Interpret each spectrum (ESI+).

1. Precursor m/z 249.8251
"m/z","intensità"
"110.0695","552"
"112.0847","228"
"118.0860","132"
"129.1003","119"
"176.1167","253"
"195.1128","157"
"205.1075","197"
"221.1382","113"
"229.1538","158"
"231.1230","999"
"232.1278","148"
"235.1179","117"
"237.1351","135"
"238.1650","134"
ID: No confident match or formula. RT = 1.1 min

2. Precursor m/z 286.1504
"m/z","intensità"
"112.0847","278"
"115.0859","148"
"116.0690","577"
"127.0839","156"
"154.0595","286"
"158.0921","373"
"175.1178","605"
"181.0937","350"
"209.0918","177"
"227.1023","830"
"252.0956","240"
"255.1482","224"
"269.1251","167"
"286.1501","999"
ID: C11H20N5O4+; most likely C11H19N5O4 as [M+H]+. No structure assigned. Likely class: Carboxylic acids and derivatives. RT = 1.1 min.
Chance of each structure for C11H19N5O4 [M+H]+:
- NC(N)=NCCCC(NC(=O)C1CCC(=O)N1)C(=O)O 0.19
- other 0.81
Peaks:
- 115.0859 C5H11N2O+
- 116.0690 C5H10NO2+
- 154.0595 C6H8N3O2+
- 158.0921 C6H12N3O2+
- 175.1178 C6H15N4O2+
- 181.0937 C7H11N5O+•
- 227.1023 C10H15N2O4+ (CH5N3 lost)
- 286.1501 precursor

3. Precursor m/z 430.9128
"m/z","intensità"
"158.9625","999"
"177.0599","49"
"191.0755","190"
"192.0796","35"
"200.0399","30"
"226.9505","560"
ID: Probably not a sample metabolite as such: salt cluster ion, C6O6F9Na4+. RT = 0.9 min

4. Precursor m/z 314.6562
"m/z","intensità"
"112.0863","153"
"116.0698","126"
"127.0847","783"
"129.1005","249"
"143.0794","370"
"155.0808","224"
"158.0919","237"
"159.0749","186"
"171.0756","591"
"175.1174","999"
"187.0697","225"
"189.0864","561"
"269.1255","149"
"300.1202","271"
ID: Unknown. RT = 1.0 min

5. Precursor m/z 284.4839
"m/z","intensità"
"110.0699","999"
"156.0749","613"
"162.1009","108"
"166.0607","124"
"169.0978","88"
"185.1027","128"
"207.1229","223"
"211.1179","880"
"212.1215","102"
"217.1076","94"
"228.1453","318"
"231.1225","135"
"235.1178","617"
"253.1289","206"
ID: No confident match or formula. RT = 0.8 min

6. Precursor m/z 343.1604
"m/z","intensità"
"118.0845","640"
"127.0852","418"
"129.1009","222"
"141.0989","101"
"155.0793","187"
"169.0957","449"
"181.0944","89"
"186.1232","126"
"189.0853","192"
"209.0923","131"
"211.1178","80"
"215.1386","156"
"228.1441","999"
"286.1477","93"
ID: Ranked ion formulas (unconfirmed): C14H23N4O6+ 0.08. Small ions: 118.0845 C5H12NO2+. RT = 1.1 min

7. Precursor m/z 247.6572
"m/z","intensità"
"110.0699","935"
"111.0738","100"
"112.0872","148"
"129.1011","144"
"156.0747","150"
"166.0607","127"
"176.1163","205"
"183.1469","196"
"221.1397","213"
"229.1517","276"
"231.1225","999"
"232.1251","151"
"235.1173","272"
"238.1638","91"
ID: No annotation. RT = 1.2 min

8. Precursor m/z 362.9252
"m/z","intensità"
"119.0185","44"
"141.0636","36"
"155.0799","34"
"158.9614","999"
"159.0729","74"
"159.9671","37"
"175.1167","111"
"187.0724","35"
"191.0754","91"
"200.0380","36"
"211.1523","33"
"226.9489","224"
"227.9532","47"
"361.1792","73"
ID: Probably not a sample metabolite as such: salt cluster ion, C5HO6F6Na4+. RT = 0.9 min

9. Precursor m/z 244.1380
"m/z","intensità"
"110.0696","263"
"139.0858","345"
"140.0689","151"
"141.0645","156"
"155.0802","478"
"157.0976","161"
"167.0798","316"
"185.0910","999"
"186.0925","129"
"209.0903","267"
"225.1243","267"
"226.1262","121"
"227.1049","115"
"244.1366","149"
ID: Small ions: 141.0645 C6H9N2O2+, 139.0858 C7H11N2O+, 110.0696 C5H8N3+. RT = 1.0 min

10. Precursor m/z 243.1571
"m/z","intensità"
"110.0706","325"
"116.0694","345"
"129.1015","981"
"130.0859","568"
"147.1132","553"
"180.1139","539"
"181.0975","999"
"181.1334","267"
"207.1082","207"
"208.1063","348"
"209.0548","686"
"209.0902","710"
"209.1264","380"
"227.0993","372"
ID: Unassigned. RT = 1.2 min

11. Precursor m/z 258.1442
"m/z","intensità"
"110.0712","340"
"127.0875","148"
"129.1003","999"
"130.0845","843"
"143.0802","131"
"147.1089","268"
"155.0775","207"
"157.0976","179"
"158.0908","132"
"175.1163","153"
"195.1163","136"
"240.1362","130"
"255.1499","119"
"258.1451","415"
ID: C11H20N3O4+; most likely C11H19N3O4 as [M+H]+. No structure assigned. A better scan would help confirm this. RT = 1.1 min.
Chance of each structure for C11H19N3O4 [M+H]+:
- PyroGlu-Lys, NCCCCC(NC(=O)C1CCC(=O)N1)C(=O)O 0.08
- C=C(NC(C)=O)C(=O)NC(CCCCN)C(=O)O (in silico) 0.08
- other 0.84
Peaks:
- 110.0712 C5H8N3+
- 129.1003 C6H13N2O+
- 130.0845 C6H12NO2+
- 143.0802 C6H11N2O2+
- 158.0908 C6H12N3O2+
- 258.1451 precursor

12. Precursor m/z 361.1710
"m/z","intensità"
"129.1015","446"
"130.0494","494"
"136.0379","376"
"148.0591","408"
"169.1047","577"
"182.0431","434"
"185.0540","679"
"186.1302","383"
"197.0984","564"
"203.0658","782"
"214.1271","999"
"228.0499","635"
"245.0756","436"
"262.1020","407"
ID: Tentative composition C14H25N4O7+. RT = 1.2 min.
Peaks:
- 129.1015 C6H13N2O+
- 130.0494 C5H8NO3+
- 136.0379 C7H6NO2+
- 148.0591 C5H10NO4+
- 182.0431 C8H8NO4+
- 185.0540 C7H9N2O4+
- 203.0658 C7H11N2O5+
- 228.0499 C9H10NO6+
- 245.0756 C9H13N2O6+
- 262.1020 C9H16N3O6+ (C5H9NO lost)

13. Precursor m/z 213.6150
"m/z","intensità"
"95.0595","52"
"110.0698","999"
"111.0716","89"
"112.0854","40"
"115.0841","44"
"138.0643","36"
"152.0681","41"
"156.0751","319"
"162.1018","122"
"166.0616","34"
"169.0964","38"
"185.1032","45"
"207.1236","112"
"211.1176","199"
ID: No confident match or formula. RT = 0.8 min

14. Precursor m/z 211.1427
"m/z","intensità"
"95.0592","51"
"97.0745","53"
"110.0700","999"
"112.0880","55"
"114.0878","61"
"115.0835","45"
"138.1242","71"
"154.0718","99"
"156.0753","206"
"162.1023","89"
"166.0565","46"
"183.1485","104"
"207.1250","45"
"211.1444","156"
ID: The ion is C11H19N2O2+. A better scan would help confirm this. Some main peaks are unassigned, so the spectrum may be mixed. RT = 0.8 min

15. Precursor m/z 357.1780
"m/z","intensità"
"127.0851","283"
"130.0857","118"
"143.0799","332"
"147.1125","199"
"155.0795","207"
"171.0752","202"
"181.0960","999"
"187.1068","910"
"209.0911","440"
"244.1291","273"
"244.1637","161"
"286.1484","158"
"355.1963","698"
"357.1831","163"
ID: Small ions: 143.0799 C6H11N2O2+, 130.0857 C6H12NO2+. RT = 1.3 min

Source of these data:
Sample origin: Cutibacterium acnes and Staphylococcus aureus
Instrument: maXis
Material: culture supernatant XAD16 extract
Treatment: coculture
Medium: BHI liquid medium
Setting: anaerobic culture
Method: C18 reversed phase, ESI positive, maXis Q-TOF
Strain: KPA171202 and JE2
Study: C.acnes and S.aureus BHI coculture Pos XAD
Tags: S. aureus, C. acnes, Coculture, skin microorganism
